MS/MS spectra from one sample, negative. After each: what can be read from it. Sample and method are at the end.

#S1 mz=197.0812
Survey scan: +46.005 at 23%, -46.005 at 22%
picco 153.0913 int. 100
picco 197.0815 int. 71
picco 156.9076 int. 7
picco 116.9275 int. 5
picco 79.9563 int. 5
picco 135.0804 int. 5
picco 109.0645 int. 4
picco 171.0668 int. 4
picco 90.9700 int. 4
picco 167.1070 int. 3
Ion formula probably C10H13O4-. A better scan would help confirm this. RT = 2.1 min CE 35.

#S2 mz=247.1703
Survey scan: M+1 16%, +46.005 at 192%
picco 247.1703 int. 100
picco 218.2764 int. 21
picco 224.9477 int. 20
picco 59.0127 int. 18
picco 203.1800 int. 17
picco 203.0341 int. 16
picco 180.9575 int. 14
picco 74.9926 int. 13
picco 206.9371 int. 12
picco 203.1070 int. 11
The ion is C16H23O2-. RT = 1.6 min CE 35.

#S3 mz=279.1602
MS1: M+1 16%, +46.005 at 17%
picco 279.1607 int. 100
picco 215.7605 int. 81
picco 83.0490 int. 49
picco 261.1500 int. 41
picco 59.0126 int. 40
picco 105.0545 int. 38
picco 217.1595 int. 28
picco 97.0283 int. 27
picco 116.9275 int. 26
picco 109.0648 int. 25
The ion is C16H23O4-. RT = 1.9 min CE 35.

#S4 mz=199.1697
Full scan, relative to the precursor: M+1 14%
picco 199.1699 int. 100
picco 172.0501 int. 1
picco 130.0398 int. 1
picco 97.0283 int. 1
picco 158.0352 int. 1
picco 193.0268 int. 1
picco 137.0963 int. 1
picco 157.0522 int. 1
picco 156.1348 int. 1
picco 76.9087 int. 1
Ion formula probably C12H23O2-. A better scan would help confirm this. RT = 1.5 min CE 35.

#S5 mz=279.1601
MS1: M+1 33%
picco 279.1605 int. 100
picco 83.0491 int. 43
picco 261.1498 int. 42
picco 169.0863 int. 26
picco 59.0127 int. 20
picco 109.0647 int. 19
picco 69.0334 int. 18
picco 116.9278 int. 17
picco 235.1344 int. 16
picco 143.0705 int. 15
The ion is C16H23O4-. RT = 2.1 min CE 35.

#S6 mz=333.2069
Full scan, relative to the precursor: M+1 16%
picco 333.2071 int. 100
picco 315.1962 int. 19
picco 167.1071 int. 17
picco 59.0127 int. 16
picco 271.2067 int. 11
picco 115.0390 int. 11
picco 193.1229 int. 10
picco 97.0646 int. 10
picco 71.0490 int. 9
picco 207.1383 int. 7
A weak lead: FA 20:5;O2, C20H30O4, [M-H]-. RT = 1.8 min CE 35.

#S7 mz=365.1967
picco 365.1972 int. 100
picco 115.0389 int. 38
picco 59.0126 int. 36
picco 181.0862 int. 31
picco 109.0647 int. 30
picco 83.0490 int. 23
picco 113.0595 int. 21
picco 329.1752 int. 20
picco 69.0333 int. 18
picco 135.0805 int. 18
The ion is C20H29O6-. A better scan would help confirm this. RT = 2.0 min CE 35.

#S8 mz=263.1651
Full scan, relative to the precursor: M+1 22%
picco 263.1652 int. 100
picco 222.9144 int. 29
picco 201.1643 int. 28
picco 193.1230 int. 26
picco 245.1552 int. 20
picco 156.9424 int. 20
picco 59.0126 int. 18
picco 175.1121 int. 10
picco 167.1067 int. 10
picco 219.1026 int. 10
The ion is C16H23O3-. A better scan would help confirm this. RT = 1.9 min CE 35.

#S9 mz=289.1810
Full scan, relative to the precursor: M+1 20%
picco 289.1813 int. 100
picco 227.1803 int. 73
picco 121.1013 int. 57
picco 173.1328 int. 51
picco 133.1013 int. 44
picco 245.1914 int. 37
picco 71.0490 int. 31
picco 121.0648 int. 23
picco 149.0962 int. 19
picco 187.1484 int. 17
Ion formula probably C18H25O3-. A better scan would help confirm this. RT = 1.4 min CE 35.

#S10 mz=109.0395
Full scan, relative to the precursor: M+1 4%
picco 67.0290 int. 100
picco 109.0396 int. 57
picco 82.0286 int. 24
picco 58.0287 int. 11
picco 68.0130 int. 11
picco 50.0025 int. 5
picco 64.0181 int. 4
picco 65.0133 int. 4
Losses from the precursor: HCN to 82.0286, C2H2O to 67.0290. Formula: undetermined. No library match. RT = 1.7 min CE 35.

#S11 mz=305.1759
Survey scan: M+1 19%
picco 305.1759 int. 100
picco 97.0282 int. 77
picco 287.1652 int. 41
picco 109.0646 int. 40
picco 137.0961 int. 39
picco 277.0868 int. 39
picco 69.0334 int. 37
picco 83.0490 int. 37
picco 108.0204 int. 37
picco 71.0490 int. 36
Ion formula probably C18H25O4-. A better scan would help confirm this. RT = 1.5 min CE 35.

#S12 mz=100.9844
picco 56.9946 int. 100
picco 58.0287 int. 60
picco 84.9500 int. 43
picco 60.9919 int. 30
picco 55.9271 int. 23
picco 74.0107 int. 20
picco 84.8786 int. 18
Losses from the precursor: CO2 to 56.9946, C2H7N to 55.9271. Formula: undetermined. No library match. RT = 1.6 min CE 35.

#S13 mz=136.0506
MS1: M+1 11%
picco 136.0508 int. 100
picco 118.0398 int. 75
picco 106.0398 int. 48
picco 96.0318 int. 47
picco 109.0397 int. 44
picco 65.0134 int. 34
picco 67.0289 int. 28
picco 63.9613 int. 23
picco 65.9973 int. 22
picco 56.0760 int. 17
Losses from the precursor: H2O to 118.0398, HCN to 109.0397, CH2O to 106.0398. Formula: undetermined. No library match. RT = 1.5 min CE 35.

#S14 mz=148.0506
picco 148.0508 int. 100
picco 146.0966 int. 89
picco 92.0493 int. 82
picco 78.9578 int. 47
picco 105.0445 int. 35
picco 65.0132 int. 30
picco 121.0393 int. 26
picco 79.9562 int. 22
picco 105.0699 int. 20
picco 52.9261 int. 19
Losses from the precursor: HNCO to 105.0445. Formula: undetermined. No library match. The spectrum may be mixed. RT = 2.2 min CE 35.

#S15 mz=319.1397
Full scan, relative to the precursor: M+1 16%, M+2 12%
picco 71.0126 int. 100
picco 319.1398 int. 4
Ion formula probably C14H23O8-. RT = 2.0 min CE 35.

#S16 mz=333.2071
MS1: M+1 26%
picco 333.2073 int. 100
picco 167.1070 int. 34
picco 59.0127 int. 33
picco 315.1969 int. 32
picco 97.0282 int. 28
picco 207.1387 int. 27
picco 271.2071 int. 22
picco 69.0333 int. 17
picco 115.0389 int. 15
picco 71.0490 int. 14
Likely formula C20H30O4 ([M-H]-, ion C20H29O4-). RT = 1.4 min CE 35.

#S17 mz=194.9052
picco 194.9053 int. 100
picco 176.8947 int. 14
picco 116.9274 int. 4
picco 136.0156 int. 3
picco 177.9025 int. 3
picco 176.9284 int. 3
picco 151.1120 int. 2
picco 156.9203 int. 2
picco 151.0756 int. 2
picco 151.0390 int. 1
Likely inorganic or metal-containing ion. (p = 0.80). RT = 2.0 min CE 35.

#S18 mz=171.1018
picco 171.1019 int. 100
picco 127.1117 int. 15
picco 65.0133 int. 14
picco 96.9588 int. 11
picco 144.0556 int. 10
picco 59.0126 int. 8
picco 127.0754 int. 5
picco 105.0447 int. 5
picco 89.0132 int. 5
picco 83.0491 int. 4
The ion is C9H15O3-. A better scan would help confirm this. The spectrum may be mixed. RT = 2.0 min CE 35.

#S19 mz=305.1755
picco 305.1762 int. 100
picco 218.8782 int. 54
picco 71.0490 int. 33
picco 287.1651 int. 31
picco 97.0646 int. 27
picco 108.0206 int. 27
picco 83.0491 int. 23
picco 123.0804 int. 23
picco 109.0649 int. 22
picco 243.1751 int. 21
Likely formula C18H26O4 ([M-H]-, ion C18H25O4-). RT = 1.9 min CE 35.

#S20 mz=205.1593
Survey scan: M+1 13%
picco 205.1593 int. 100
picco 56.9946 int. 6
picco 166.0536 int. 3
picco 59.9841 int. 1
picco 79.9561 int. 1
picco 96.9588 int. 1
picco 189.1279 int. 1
Ion formula probably C14H21O-. Possibly formed in the source. RT = 1.5 min CE 35.

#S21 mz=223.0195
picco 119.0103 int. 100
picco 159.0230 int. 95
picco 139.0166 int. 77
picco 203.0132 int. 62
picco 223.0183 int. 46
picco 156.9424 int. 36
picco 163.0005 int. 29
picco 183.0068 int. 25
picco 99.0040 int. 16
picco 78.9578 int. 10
Ion formula probably C6H5F6O2-. RT = 1.7 min CE 35.

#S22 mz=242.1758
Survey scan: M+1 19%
picco 242.1760 int. 100 [C13H24NO3- (precursor)]
picco 181.1591 int. 27
picco 225.1493 int. 25 [C13H21O3-]
picco 224.1652 int. 7 [C13H22NO2-]
picco 69.0150 int. 1
picco 182.8923 int. 1
picco 79.9561 int. 1
picco 214.1006 int. 1
picco 170.8998 int. 1
picco 68.9310 int. 1
Likely formula C13H25NO3 ([M-H]-, ion C13H24NO3-). Likely class: Fatty Acyls. A better scan would help confirm this. (p = 0.92). RT = 1.9 min CE 35.
Candidates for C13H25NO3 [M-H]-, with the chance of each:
- 13-amino-13-oxotridecanoic acid, NC(=O)CCCCCCCCCCCC(=O)O (in silico): 18%
- other: 82%

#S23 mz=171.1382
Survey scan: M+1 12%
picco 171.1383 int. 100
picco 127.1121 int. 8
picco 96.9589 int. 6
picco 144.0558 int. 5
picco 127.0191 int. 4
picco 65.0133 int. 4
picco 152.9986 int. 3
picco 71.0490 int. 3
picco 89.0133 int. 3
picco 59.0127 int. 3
Ion formula probably C10H19O2-. This spectrum alone may not be enough to confirm it. RT = 1.8 min CE 35.

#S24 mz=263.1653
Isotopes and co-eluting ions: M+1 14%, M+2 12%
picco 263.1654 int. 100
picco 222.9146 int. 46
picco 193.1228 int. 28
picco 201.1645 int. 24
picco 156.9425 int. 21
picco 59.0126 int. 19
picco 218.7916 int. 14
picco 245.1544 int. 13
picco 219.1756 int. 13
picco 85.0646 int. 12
Likely formula C16H24O3 ([M-H]-, ion C16H23O3-). RT = 1.5 min CE 35.

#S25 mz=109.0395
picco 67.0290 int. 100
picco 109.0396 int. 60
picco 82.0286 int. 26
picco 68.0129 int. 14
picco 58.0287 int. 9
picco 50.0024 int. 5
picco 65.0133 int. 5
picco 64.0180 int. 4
Losses from the precursor: HCN to 82.0286, C2H2O to 67.0290. Formula: undetermined. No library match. RT = 1.9 min CE 35.

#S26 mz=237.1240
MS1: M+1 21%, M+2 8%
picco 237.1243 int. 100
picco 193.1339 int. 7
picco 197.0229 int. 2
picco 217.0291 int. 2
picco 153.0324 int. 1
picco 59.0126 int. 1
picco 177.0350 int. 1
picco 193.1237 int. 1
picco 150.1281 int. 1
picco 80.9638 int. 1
The ion is C12H17N2O3-. A better scan would help confirm this. RT = 1.8 min CE 35.

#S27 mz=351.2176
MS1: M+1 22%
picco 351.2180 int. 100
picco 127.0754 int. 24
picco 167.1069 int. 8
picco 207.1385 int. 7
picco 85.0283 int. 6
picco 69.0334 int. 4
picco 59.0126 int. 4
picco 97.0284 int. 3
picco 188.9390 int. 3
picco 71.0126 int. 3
Likely formula C20H32O5 ([M-H]-, ion C20H31O5-). RT = 2.0 min CE 35.

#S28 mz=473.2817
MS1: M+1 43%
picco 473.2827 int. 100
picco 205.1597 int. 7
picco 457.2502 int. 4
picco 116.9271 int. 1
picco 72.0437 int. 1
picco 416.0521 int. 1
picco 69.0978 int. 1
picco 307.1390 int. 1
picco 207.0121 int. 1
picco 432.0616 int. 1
Ion formula probably C28H42O4P-. A better scan would help confirm this. RT = 2.0 min CE 35.

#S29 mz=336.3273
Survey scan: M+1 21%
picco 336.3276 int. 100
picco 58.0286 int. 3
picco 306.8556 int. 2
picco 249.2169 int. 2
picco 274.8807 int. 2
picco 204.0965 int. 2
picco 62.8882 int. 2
Ion formula probably C22H42NO-. RT = 1.9 min CE 35.

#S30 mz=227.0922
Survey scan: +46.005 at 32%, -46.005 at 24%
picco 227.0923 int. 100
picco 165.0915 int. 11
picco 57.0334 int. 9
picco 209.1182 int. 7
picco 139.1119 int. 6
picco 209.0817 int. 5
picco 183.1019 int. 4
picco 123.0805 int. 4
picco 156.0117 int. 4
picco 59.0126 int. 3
Ion formula probably C11H15O5-. RT = 2.2 min CE 35.

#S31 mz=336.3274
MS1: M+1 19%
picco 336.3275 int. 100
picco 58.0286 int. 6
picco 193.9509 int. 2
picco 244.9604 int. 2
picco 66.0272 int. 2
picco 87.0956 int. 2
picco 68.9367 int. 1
Ion formula probably C22H42NO-. A better scan would help confirm this. RT = 1.7 min CE 35.

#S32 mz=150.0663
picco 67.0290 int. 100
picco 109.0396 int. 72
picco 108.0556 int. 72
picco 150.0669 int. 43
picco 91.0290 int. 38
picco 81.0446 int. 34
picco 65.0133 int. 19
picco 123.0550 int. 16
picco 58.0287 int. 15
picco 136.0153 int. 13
Losses from the precursor: HCN to 123.0550, C2H2O to 108.0556. Formula: undetermined. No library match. RT = 1.8 min CE 35.

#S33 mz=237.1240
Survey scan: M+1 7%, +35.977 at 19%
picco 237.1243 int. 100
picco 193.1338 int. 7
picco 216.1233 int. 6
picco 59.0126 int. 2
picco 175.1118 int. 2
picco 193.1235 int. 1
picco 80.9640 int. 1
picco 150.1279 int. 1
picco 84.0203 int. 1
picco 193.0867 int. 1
The ion is C12H17N2O3-. A better scan would help confirm this. RT = 2.1 min CE 35.

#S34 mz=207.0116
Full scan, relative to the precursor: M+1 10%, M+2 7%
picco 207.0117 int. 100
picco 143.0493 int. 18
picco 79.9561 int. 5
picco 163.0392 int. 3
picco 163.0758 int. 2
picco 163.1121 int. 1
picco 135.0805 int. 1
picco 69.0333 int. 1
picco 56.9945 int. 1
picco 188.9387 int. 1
[M-H]- of C10H8O3S; best candidate, uncertain: 2-Naphthalenesulfonic acid, O=S(=O)(O)c1ccc2ccccc2c1. RT = 1.9 min CE 35.

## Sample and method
Mass spectrometer: Q Exactive
Preparation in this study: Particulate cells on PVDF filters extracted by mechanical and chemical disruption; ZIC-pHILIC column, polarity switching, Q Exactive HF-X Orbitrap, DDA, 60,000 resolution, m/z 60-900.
This injection: run type: pooled QC; method: HILIC negative mode DDA; chromatography: HILIC; SeQuant ZIC- pHILIC (150 x 2.1mm,5um); material: Marine particulate matter
Project: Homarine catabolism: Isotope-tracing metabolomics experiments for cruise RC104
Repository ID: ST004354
